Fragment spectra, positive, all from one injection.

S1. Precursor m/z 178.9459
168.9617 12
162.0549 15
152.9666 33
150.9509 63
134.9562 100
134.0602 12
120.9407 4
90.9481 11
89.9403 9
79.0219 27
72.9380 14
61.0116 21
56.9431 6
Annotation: Likely inorganic or metal-containing ion. Eluted at 1.4 min.

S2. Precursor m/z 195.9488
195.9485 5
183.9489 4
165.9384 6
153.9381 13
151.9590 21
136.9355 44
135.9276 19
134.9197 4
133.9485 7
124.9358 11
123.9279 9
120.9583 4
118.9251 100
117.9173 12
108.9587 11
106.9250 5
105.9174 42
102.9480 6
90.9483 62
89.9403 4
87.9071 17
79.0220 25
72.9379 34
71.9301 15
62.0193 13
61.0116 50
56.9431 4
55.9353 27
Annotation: Likely inorganic or metal-containing ion. Eluted at 1.4 min.

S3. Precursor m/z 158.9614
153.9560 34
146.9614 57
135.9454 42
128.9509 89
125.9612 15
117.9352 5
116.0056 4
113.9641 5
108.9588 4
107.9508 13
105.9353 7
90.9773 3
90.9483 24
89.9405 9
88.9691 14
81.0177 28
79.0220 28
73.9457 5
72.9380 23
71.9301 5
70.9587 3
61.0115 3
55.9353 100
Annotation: Likely inorganic or metal-containing ion. Eluted at 1.4 min.

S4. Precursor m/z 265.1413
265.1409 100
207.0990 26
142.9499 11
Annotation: Tentative composition C13H22NaO4+. This ion alone may not settle the call. Eluted at 1.4 min.
Peak formulas, by exact mass: 207.0990: C10H16NaO3+; 265.1409: precursor

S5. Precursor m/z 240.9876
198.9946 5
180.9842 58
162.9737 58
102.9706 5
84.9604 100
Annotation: Likely inorganic or metal-containing ion. Eluted at 1.4 min.

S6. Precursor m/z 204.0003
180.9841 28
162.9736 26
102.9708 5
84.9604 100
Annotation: Likely inorganic or metal-containing ion. Eluted at 1.4 min.

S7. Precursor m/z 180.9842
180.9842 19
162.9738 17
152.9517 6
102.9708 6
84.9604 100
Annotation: Likely inorganic or metal-containing ion. Eluted at 1.4 min.

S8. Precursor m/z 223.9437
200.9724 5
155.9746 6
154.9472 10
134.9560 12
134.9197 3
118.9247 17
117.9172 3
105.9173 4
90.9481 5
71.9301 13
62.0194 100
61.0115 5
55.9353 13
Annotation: Likely inorganic or metal-containing ion. Eluted at 1.4 min.

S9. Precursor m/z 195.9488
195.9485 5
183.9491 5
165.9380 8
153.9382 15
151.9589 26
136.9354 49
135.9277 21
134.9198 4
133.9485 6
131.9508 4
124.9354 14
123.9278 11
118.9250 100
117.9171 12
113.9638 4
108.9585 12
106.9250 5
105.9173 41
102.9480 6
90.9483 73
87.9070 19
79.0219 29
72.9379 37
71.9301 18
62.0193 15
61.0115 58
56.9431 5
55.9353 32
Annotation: Likely inorganic or metal-containing ion. Eluted at 1.4 min.

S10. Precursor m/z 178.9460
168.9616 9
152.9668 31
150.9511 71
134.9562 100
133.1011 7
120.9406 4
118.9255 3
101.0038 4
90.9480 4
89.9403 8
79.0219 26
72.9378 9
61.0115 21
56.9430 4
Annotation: Likely inorganic or metal-containing ion. Eluted at 1.4 min.

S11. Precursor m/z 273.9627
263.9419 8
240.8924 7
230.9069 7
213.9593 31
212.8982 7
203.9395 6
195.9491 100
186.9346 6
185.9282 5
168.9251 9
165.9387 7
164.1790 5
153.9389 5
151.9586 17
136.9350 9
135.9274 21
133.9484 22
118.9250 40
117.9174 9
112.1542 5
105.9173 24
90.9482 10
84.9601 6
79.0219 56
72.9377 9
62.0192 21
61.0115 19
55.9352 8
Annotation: Likely inorganic or metal-containing ion. Eluted at 1.4 min.

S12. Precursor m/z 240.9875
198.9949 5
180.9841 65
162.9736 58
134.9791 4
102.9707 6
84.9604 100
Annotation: Likely inorganic or metal-containing ion. Eluted at 1.5 min.

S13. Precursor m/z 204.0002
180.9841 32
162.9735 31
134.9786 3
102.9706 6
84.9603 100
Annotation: Likely inorganic or metal-containing ion. Eluted at 1.5 min.

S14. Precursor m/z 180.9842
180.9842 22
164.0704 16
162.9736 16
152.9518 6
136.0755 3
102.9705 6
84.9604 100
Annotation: Likely inorganic or metal-containing ion. Eluted at 1.5 min.

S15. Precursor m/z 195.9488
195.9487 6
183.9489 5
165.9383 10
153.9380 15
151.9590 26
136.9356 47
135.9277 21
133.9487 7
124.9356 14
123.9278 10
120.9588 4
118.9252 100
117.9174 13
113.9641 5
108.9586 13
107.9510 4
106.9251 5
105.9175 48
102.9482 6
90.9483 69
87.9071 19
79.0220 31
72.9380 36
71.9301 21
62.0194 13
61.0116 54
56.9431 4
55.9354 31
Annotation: Likely inorganic or metal-containing ion. Eluted at 1.5 min.

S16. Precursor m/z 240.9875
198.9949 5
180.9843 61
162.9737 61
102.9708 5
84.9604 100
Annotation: Likely inorganic or metal-containing ion. Eluted at 1.5 min.

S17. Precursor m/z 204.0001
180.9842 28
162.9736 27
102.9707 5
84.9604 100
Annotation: Likely inorganic or metal-containing ion. Eluted at 1.5 min.

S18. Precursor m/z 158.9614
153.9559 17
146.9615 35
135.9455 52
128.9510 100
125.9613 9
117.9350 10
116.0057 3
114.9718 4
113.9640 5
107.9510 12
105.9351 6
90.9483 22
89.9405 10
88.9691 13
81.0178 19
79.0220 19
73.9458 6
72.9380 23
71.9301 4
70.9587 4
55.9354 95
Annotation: Likely inorganic or metal-containing ion. Eluted at 1.5 min.

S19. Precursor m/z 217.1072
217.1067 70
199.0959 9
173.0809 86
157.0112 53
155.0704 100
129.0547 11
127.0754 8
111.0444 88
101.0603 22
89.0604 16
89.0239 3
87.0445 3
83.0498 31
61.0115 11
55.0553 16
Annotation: Tentative composition C10H17O5+. Eluted at 1.5 min.
Peak formulas, by exact mass: 55.0553: C4H7+; 83.0498: C5H7O+; 89.0604: C4H9O2+; 101.0603: C5H9O2+; 111.0444: C6H7O2+; 127.0754: C7H11O2+; 129.0547: C6H9O3+; 155.0704: C8H11O3+; 173.0809: C8H13O4+; 217.1067: precursor

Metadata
Sample origin: Baliospermum solanifolium
Mass spectrometer: Q Exactive
Extract: ethyl acetate (100%)
Material: leaves
Method: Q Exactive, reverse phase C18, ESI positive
Data set: sdiv ecometabolomics toydataset
MassIVE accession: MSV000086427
